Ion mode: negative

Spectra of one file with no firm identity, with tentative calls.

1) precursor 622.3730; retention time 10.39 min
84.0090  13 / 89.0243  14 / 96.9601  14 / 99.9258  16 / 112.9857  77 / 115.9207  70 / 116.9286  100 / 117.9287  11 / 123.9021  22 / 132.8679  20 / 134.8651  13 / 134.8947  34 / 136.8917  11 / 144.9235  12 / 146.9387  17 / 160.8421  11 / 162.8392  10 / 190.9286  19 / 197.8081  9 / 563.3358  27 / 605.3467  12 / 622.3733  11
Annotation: Precursor loses NH3 to 605.3467. By mass alone: 89.0243 C3H5O3-, 84.0090 C3H2NO2-. Formula: undetermined. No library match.

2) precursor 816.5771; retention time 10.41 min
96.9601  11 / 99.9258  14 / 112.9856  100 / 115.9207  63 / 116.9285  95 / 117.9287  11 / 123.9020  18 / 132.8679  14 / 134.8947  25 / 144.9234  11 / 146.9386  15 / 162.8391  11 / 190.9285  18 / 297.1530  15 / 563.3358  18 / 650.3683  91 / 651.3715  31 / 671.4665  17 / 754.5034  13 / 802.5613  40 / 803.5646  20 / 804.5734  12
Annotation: Composition C44H83NO10P-; not identified further. A better scan would help confirm this. Much of the strong signal is not assigned to this ion.

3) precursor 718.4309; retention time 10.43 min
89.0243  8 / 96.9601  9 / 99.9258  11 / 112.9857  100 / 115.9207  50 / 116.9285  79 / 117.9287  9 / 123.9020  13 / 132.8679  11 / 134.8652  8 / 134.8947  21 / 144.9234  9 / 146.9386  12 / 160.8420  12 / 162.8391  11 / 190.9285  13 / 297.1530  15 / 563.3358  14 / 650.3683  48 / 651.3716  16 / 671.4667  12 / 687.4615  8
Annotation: Composition C36H65NO11P-; not identified further. A better scan would help confirm this. Much of the strong signal is not assigned to this ion.

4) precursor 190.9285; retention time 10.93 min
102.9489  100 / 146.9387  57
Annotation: Reads as inorganic or metal-containing ion. A better scan would help confirm this.
